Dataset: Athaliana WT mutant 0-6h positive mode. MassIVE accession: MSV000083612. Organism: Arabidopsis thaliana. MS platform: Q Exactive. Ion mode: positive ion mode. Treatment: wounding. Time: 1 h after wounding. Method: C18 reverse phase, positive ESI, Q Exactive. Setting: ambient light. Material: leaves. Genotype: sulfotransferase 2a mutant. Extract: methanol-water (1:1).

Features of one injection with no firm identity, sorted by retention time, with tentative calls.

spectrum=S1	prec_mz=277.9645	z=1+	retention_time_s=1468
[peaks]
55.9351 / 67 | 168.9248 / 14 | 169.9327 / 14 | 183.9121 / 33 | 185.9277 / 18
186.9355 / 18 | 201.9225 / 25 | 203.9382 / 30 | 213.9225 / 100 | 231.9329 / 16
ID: Reads as inorganic or metal-containing ion. Estimated probability 0.80.

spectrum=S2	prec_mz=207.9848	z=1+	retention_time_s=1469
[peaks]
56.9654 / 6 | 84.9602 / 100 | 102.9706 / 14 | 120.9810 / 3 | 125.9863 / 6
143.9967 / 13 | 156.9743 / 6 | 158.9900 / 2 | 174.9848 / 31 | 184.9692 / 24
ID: Reads as inorganic or metal-containing ion. Estimated probability 0.80.

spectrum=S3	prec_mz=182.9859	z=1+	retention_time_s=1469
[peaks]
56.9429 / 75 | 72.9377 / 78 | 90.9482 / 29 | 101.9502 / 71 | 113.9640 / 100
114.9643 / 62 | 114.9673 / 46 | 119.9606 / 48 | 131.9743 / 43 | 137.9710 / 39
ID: Reads as inorganic or metal-containing ion. Estimated probability 0.80.
